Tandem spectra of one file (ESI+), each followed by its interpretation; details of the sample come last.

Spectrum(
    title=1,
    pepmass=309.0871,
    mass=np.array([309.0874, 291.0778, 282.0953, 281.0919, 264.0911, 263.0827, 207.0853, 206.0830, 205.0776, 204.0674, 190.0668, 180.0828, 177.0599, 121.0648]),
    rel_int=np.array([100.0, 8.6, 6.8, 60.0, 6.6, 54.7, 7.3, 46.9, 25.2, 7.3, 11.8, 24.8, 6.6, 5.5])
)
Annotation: Tentatively Flazin, O=C(O)c1cc2c([nH]c3ccccc32)c(-c2ccc(CO)o2)n1 (C17H12N2O4, [M+H]+). It comes off at 379 s.
Ranked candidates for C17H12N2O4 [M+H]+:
- Flazin, O=C(O)c1cc2c([nH]c3ccccc32)c(-c2ccc(CO)o2)n1 (0.51)
- O=C1c2ncccc2-c2[nH]c(=O)c3cc(CO)c(CO)cc3c21 (0.03)
- none of these (0.46)
Assigned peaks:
- m/z 204.0674 C14H8N2+•
- m/z 206.0830 C14H10N2+•
- m/z 263.0827 C16H11N2O2+ loss of CH2O2
- m/z 281.0919 C16H13N2O3+ loss of CO
- m/z 291.0778 C17H11N2O3+ loss of H2O
- m/z 309.0874 precursor

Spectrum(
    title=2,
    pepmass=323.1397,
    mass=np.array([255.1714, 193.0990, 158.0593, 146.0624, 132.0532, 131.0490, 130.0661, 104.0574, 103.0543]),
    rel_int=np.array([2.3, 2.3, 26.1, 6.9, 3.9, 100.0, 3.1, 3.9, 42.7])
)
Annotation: Tentatively O=C(C=Cc1ccccc1)NCCC1(O)C(=O)Nc2ccccc21 (C19H18N2O3, [M+H]+). It comes off at 390 s.
Ranked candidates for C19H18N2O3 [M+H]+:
- O=C(C=Cc1ccccc1)NCCC1(O)C(=O)Nc2ccccc21 (0.68)
- none of these (0.32)
Assigned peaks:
- m/z 103.0543 C8H7+
- m/z 131.0490 C9H7O+
- m/z 158.0593 C10H8NO+

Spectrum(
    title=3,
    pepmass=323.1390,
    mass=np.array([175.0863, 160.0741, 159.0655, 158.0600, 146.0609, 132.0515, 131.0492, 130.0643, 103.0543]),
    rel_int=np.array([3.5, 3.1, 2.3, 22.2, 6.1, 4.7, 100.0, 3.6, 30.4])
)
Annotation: Tentatively O=C(C=Cc1ccccc1)NCCC1(O)C(=O)Nc2ccccc21 (C19H18N2O3, [M+H]+). It comes off at 391 s.
Ranked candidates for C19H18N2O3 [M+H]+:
- O=C(C=Cc1ccccc1)NCCC1(O)C(=O)Nc2ccccc21 (0.68)
- none of these (0.32)
Assigned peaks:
- m/z 103.0543 C8H7+
- m/z 131.0492 C9H7O+
- m/z 146.0609 C9H8NO+
- m/z 158.0600 C10H8NO+

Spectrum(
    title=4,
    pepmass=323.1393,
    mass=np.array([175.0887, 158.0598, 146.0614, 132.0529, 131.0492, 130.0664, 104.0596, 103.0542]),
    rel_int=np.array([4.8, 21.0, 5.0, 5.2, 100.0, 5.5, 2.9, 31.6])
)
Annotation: Tentatively O=C(C=Cc1ccccc1)NCCC1(O)C(=O)Nc2ccccc21 (C19H18N2O3, [M+H]+). It comes off at 391 s.
Ranked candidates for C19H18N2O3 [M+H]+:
- O=C(C=Cc1ccccc1)NCCC1(O)C(=O)Nc2ccccc21 (0.68)
- none of these (0.32)
Assigned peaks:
- m/z 103.0542 C8H7+
- m/z 131.0492 C9H7O+
- m/z 158.0598 C10H8NO+

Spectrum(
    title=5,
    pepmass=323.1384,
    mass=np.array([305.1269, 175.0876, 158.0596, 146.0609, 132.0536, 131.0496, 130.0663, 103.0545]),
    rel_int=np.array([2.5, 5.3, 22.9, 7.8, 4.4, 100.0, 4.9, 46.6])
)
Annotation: Tentatively O=C(C=Cc1ccccc1)NCCC1(O)C(=O)Nc2ccccc21 (C19H18N2O3, [M+H]+). It comes off at 391 s.
Ranked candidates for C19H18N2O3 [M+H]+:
- O=C(C=Cc1ccccc1)NCCC1(O)C(=O)Nc2ccccc21 (0.68)
- none of these (0.32)
Assigned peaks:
- m/z 103.0545 C8H7+
- m/z 131.0496 C9H7O+
- m/z 146.0609 C9H8NO+
- m/z 158.0596 C10H8NO+
- m/z 175.0876 C10H11N2O+

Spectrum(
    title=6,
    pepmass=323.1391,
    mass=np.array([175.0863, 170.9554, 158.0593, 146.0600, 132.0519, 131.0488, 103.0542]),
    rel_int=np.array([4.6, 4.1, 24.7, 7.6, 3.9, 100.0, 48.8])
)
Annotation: Tentatively O=C(C=Cc1ccccc1)NCCC1(O)C(=O)Nc2ccccc21 (C19H18N2O3, [M+H]+). It comes off at 392 s.
Ranked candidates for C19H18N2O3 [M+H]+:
- O=C(C=Cc1ccccc1)NCCC1(O)C(=O)Nc2ccccc21 (0.68)
- none of these (0.32)
Assigned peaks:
- m/z 103.0542 C8H7+
- m/z 131.0488 C9H7O+
- m/z 146.0600 C9H8NO+
- m/z 158.0593 C10H8NO+
- m/z 175.0863 C10H11N2O+

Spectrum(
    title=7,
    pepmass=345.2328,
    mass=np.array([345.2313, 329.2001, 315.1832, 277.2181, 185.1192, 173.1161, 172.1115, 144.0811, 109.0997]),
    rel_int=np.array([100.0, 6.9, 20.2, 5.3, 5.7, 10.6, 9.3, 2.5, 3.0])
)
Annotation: Composition C24H29N2+; not identified further. This scan alone may not settle the call. It comes off at 457 s.

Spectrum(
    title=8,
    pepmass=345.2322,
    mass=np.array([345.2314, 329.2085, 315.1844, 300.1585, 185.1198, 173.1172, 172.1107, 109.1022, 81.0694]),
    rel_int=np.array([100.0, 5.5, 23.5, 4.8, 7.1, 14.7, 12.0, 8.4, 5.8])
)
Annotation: Composition C24H29N2+; not identified further. This scan alone may not settle the call. It comes off at 457 s.

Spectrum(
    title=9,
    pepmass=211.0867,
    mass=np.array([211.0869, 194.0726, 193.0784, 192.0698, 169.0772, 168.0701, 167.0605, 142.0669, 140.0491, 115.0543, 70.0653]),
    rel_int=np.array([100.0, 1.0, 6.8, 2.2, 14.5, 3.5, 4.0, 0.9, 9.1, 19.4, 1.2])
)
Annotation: Likely formula C13H10N2O ([M+H]+, ion C13H11N2O+). This scan alone may not settle the call. It comes off at 459 s.
Ranked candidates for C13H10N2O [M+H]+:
- 1-acetyl beta carboline, CC(=O)c1nccc2c1[nH]c1ccccc12 (0.16)
- 1-(1H-perimidin-2-yl)ethanone, CC(=O)C1=Nc2cccc3cccc(c23)N1 (0.04)
- none of these (0.80)
Assigned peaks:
- m/z 115.0543 C9H7+ loss of C4H4N2O
- m/z 140.0491 C10H6N+ loss of C3H5NO
- m/z 167.0605 C11H7N2+ loss of C2H4O
- m/z 211.0869 precursor

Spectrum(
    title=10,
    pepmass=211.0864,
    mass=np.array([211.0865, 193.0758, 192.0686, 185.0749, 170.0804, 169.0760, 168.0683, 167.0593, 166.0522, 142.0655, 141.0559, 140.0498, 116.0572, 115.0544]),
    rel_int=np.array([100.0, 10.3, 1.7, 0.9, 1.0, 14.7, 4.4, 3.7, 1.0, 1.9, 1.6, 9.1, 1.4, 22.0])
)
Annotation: [M+H]+ of C13H10N2O; a weak lead is 1-acetyl beta carboline, CC(=O)c1nccc2c1[nH]c1ccccc12 or something close to it. It comes off at 460 s.
Ranked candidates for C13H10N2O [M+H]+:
- 1-acetyl beta carboline, CC(=O)c1nccc2c1[nH]c1ccccc12 (0.48)
- 1-(1H-perimidin-2-yl)ethanone, CC(=O)C1=Nc2cccc3cccc(c23)N1 (0.06)
- 1-(9H-pyrido[3,4-b]indol-4-yl)ethanone, CC(=O)c1cncc2[nH]c3ccccc3c12 (0.03)
- none of these (0.43)
Assigned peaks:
- m/z 115.0544 C9H7+ loss of C4H4N2O
- m/z 140.0498 C10H6N+ loss of C3H5NO
- m/z 142.0655 C10H8N+ loss of C3H3NO
- m/z 168.0683 C11H8N2+•
- m/z 169.0760 C11H9N2+ loss of C2H2O
- m/z 193.0758 C13H9N2+ loss of H2O
- m/z 211.0865 precursor

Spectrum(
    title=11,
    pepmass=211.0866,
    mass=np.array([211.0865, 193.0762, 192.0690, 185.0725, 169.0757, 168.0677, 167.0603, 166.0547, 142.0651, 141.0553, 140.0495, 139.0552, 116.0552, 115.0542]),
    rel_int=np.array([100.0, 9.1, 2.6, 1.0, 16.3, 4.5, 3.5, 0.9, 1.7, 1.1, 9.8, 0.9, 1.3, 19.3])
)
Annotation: [M+H]+ of C13H10N2O; a weak lead is 1-acetyl beta carboline, CC(=O)c1nccc2c1[nH]c1ccccc12 or something close to it. It comes off at 460 s.
Ranked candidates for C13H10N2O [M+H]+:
- 1-acetyl beta carboline, CC(=O)c1nccc2c1[nH]c1ccccc12 (0.48)
- 1-(1H-perimidin-2-yl)ethanone, CC(=O)C1=Nc2cccc3cccc(c23)N1 (0.06)
- 1-(9H-pyrido[3,4-b]indol-4-yl)ethanone, CC(=O)c1cncc2[nH]c3ccccc3c12 (0.03)
- none of these (0.43)
Assigned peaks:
- m/z 115.0542 C9H7+ loss of C4H4N2O
- m/z 139.0552 C11H7+ loss of C2H4N2O
- m/z 140.0495 C10H6N+ loss of C3H5NO
- m/z 142.0651 C10H8N+ loss of C3H3NO
- m/z 167.0603 C11H7N2+ loss of C2H4O
- m/z 168.0677 C11H8N2+•
- m/z 169.0757 C11H9N2+ loss of C2H2O
- m/z 192.0690 C13H8N2+•
- m/z 193.0762 C13H9N2+ loss of H2O
- m/z 211.0865 precursor

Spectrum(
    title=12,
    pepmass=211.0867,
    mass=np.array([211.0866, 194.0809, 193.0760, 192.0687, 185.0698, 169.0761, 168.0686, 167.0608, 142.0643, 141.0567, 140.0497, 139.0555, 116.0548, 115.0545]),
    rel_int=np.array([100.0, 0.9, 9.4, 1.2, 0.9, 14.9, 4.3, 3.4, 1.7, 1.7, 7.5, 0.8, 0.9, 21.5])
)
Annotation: [M+H]+ of C13H10N2O; a weak lead is 1-acetyl beta carboline, CC(=O)c1nccc2c1[nH]c1ccccc12 or something close to it. It comes off at 460 s.
Ranked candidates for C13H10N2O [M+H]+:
- 1-acetyl beta carboline, CC(=O)c1nccc2c1[nH]c1ccccc12 (0.48)
- 1-(1H-perimidin-2-yl)ethanone, CC(=O)C1=Nc2cccc3cccc(c23)N1 (0.06)
- 1-(9H-pyrido[3,4-b]indol-4-yl)ethanone, CC(=O)c1cncc2[nH]c3ccccc3c12 (0.03)
- none of these (0.43)
Assigned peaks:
- m/z 115.0545 C9H7+ loss of C4H4N2O
- m/z 140.0497 C10H6N+ loss of C3H5NO
- m/z 142.0643 C10H8N+ loss of C3H3NO
- m/z 167.0608 C11H7N2+ loss of C2H4O
- m/z 168.0686 C11H8N2+•
- m/z 169.0761 C11H9N2+ loss of C2H2O
- m/z 193.0760 C13H9N2+ loss of H2O
- m/z 211.0866 precursor

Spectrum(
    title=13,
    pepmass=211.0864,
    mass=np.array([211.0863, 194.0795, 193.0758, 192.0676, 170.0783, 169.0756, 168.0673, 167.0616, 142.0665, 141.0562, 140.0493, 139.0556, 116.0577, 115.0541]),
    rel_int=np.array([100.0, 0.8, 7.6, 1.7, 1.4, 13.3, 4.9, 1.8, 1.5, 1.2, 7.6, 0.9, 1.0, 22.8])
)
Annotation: [M+H]+ of C13H10N2O; a weak lead is 1-acetyl beta carboline, CC(=O)c1nccc2c1[nH]c1ccccc12 or something close to it. It comes off at 461 s.
Ranked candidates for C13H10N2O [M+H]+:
- 1-acetyl beta carboline, CC(=O)c1nccc2c1[nH]c1ccccc12 (0.48)
- 1-(1H-perimidin-2-yl)ethanone, CC(=O)C1=Nc2cccc3cccc(c23)N1 (0.06)
- 1-(9H-pyrido[3,4-b]indol-4-yl)ethanone, CC(=O)c1cncc2[nH]c3ccccc3c12 (0.03)
- none of these (0.43)
Assigned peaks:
- m/z 115.0541 C9H7+ loss of C4H4N2O
- m/z 140.0493 C10H6N+ loss of C3H5NO
- m/z 168.0673 C11H8N2+•
- m/z 169.0756 C11H9N2+ loss of C2H2O
- m/z 193.0758 C13H9N2+ loss of H2O
- m/z 211.0863 precursor

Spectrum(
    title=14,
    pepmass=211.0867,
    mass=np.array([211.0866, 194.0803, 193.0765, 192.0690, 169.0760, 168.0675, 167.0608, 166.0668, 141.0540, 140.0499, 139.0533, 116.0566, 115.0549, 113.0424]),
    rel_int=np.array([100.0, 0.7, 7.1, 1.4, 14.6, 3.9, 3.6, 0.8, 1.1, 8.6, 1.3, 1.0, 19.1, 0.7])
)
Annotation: [M+H]+ of C13H10N2O; a weak lead is 1-acetyl beta carboline, CC(=O)c1nccc2c1[nH]c1ccccc12 or something close to it. It comes off at 461 s.
Ranked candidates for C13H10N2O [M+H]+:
- 1-acetyl beta carboline, CC(=O)c1nccc2c1[nH]c1ccccc12 (0.48)
- 1-(1H-perimidin-2-yl)ethanone, CC(=O)C1=Nc2cccc3cccc(c23)N1 (0.06)
- 1-(9H-pyrido[3,4-b]indol-4-yl)ethanone, CC(=O)c1cncc2[nH]c3ccccc3c12 (0.03)
- none of these (0.43)
Assigned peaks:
- m/z 115.0549 C9H7+ loss of C4H4N2O
- m/z 140.0499 C10H6N+ loss of C3H5NO
- m/z 167.0608 C11H7N2+ loss of C2H4O
- m/z 168.0675 C11H8N2+•
- m/z 169.0760 C11H9N2+ loss of C2H2O
- m/z 193.0765 C13H9N2+ loss of H2O
- m/z 211.0866 precursor

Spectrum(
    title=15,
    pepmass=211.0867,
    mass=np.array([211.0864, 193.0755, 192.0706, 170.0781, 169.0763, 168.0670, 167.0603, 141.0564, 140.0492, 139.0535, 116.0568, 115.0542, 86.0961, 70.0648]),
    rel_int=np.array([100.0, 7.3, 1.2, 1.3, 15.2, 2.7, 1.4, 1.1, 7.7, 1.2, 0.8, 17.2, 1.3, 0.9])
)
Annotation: [M+H]+ of C13H10N2O; a weak lead is 1-acetyl beta carboline, CC(=O)c1nccc2c1[nH]c1ccccc12 or something close to it. It comes off at 462 s.
Ranked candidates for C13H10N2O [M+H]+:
- 1-acetyl beta carboline, CC(=O)c1nccc2c1[nH]c1ccccc12 (0.48)
- 1-(1H-perimidin-2-yl)ethanone, CC(=O)C1=Nc2cccc3cccc(c23)N1 (0.06)
- 1-(9H-pyrido[3,4-b]indol-4-yl)ethanone, CC(=O)c1cncc2[nH]c3ccccc3c12 (0.03)
- none of these (0.43)
Assigned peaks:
- m/z 115.0542 C9H7+ loss of C4H4N2O
- m/z 139.0535 C11H7+ loss of C2H4N2O
- m/z 140.0492 C10H6N+ loss of C3H5NO
- m/z 167.0603 C11H7N2+ loss of C2H4O
- m/z 169.0763 C11H9N2+ loss of C2H2O
- m/z 193.0755 C13H9N2+ loss of H2O
- m/z 211.0864 precursor

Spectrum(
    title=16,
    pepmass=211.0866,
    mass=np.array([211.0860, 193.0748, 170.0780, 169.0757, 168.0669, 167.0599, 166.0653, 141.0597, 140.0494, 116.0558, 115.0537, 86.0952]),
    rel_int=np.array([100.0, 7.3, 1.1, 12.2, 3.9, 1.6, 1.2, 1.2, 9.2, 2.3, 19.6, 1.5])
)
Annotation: [M+H]+ of C13H10N2O; a weak lead is 1-acetyl beta carboline, CC(=O)c1nccc2c1[nH]c1ccccc12 or something close to it. It comes off at 462 s.
Ranked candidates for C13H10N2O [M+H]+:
- 1-acetyl beta carboline, CC(=O)c1nccc2c1[nH]c1ccccc12 (0.48)
- 1-(1H-perimidin-2-yl)ethanone, CC(=O)C1=Nc2cccc3cccc(c23)N1 (0.06)
- 1-(9H-pyrido[3,4-b]indol-4-yl)ethanone, CC(=O)c1cncc2[nH]c3ccccc3c12 (0.03)
- none of these (0.43)
Assigned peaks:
- m/z 115.0537 C9H7+ loss of C4H4N2O
- m/z 140.0494 C10H6N+ loss of C3H5NO
- m/z 166.0653 C12H8N+ loss of CH3NO
- m/z 167.0599 C11H7N2+ loss of C2H4O
- m/z 169.0757 C11H9N2+ loss of C2H2O
- m/z 211.0860 precursor

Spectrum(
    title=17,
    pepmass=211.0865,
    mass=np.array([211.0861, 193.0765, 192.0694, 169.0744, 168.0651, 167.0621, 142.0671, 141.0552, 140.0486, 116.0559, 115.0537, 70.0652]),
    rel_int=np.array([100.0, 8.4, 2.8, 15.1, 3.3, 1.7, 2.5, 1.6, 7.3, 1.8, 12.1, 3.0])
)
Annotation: Composition C13H11N2O+; not identified further. This scan alone may not settle the call. It comes off at 462 s.

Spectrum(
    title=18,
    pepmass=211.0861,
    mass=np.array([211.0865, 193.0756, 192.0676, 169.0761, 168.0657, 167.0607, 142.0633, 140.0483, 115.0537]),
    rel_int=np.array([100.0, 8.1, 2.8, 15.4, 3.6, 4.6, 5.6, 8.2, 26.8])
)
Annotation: [M+H]+ of C13H10N2O; a weak lead is 1-acetyl beta carboline, CC(=O)c1nccc2c1[nH]c1ccccc12 or something close to it. It comes off at 462 s.
Ranked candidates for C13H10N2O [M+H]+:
- 1-acetyl beta carboline, CC(=O)c1nccc2c1[nH]c1ccccc12 (0.48)
- 1-(1H-perimidin-2-yl)ethanone, CC(=O)C1=Nc2cccc3cccc(c23)N1 (0.06)
- 1-(9H-pyrido[3,4-b]indol-4-yl)ethanone, CC(=O)c1cncc2[nH]c3ccccc3c12 (0.03)
- none of these (0.43)
Assigned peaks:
- m/z 115.0537 C9H7+ loss of C4H4N2O
- m/z 167.0607 C11H7N2+ loss of C2H4O
- m/z 169.0761 C11H9N2+ loss of C2H2O
- m/z 192.0676 C13H8N2+•
- m/z 193.0756 C13H9N2+ loss of H2O
- m/z 211.0865 precursor

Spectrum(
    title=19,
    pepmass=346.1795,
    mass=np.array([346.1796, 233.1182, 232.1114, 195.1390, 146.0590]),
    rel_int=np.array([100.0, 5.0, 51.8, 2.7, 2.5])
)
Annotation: Ion formula probably C23H24NO2+. It comes off at 471 s.
Assigned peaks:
- m/z 232.1114 C17H14N+
- m/z 346.1796 precursor

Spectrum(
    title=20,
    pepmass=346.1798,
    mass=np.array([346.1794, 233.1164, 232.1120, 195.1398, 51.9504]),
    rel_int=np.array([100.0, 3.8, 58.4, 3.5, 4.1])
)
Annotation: Ion formula probably C23H24NO2+. It comes off at 472 s.
Assigned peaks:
- m/z 232.1120 C17H14N+
- m/z 346.1794 precursor

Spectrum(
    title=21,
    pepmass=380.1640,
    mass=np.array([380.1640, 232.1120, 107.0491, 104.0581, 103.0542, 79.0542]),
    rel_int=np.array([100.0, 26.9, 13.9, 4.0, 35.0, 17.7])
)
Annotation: Likely formula C26H22NO2 ([M]+, ion C26H22NO2+). It comes off at 475 s.
Ranked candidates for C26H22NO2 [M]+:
- O=C(O)C(Cc1ccccc1)[n+]1cc(-c2ccccc2)cc(-c2ccccc2)c1 (in silico) (0.07)
- O=C(O)C(Cc1ccccc1)[n+]1c(-c2ccccc2)cccc1-c1ccccc1 (in silico) (0.05)
- none of these (0.88)
Assigned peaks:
- m/z 79.0542 C6H7+
- m/z 103.0542 C8H7+
- m/z 107.0491 C7H7O+
- m/z 232.1120 C17H14N+
- m/z 380.1640 precursor

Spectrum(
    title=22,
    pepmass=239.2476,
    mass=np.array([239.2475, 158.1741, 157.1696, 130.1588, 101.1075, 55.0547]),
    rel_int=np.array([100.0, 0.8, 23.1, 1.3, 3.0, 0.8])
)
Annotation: Likely formula C15H30N2 ([M+H]+, ion C15H31N2+). Class: Organonitrogen compounds. It comes off at 477 s.
Ranked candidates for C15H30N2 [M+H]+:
- CCCCN(C=NC1CCCCC1)CCCC (in silico) (0.18)
- none of these (0.82)
Assigned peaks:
- m/z 101.1075 C5H13N2+
- m/z 130.1588 C8H20N+
- m/z 157.1696 C9H21N2+ loss of C6H10
- m/z 239.2475 precursor

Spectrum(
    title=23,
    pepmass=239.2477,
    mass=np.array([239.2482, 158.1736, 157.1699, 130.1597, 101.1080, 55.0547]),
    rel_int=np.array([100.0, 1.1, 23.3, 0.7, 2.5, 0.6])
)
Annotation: Likely formula C15H30N2 ([M+H]+, ion C15H31N2+). Class: Organonitrogen compounds. It comes off at 478 s.
Ranked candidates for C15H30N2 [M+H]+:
- CCCCN(C=NC1CCCCC1)CCCC (in silico) (0.18)
- none of these (0.82)
Assigned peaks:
- m/z 101.1080 C5H13N2+
- m/z 157.1699 C9H21N2+ loss of C6H10
- m/z 239.2482 precursor

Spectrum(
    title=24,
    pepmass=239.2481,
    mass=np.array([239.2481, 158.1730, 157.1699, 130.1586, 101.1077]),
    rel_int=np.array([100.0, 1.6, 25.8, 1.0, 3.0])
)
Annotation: Likely formula C15H30N2 ([M+H]+, ion C15H31N2+). Class: Organonitrogen compounds. It comes off at 478 s.
Ranked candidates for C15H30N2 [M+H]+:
- CCCCN(C=NC1CCCCC1)CCCC (in silico) (0.18)
- none of these (0.82)
Assigned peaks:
- m/z 101.1077 C5H13N2+
- m/z 157.1699 C9H21N2+ loss of C6H10
- m/z 239.2481 precursor

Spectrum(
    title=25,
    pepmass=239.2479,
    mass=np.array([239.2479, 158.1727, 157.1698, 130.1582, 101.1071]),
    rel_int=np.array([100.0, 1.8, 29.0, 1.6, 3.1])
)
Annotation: Likely formula C15H30N2 ([M+H]+, ion C15H31N2+). Class: Organonitrogen compounds. It comes off at 479 s.
Ranked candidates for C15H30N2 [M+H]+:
- CCCCN(C=NC1CCCCC1)CCCC (in silico) (0.18)
- none of these (0.82)
Assigned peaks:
- m/z 101.1071 C5H13N2+
- m/z 130.1582 C8H20N+
- m/z 157.1698 C9H21N2+ loss of C6H10
- m/z 239.2479 precursor

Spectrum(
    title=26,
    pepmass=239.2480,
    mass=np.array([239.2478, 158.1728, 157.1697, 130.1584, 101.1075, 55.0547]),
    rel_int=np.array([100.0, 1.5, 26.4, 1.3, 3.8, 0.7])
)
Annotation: Likely formula C15H30N2 ([M+H]+, ion C15H31N2+). Class: Organonitrogen compounds. It comes off at 479 s.
Ranked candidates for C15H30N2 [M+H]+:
- CCCCN(C=NC1CCCCC1)CCCC (in silico) (0.18)
- none of these (0.82)
Assigned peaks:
- m/z 101.1075 C5H13N2+
- m/z 130.1584 C8H20N+
- m/z 157.1697 C9H21N2+ loss of C6H10
- m/z 239.2478 precursor

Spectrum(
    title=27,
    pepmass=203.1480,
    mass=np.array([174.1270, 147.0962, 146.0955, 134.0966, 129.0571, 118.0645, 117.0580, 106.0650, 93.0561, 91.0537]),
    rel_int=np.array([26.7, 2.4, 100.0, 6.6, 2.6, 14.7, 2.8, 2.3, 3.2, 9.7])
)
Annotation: No confident match or formula. It comes off at 480 s.

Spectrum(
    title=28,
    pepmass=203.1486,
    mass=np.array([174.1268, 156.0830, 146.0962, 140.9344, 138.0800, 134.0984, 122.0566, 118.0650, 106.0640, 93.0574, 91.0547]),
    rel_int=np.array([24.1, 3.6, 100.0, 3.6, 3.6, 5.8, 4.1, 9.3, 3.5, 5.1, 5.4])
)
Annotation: No annotation. It comes off at 480 s.

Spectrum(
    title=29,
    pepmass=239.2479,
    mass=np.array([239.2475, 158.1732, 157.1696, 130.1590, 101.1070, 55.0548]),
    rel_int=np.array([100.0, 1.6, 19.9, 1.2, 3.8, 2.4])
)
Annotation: Likely formula C15H30N2 ([M+H]+, ion C15H31N2+). Class: Organonitrogen compounds. It comes off at 481 s.
Ranked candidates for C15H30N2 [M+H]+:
- CCCCN(C=NC1CCCCC1)CCCC (in silico) (0.18)
- none of these (0.82)
Assigned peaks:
- m/z 55.0548 C4H7+
- m/z 101.1070 C5H13N2+
- m/z 130.1590 C8H20N+
- m/z 157.1696 C9H21N2+ loss of C6H10
- m/z 239.2475 precursor

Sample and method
MS platform: ESI-qQTOF Impact II
Sample metadata: method: positive mode UPLC-MS/MS; extract: ethyl acetate crude extract; medium: ISP2; run type: medium control
Dataset: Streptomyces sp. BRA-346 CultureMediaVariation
Keywords: Marine Bacteria, Epoxyketone peptides, Proteasome inhibitors, Lipopeptides, Metabolomics, NP3_MS_Workflow
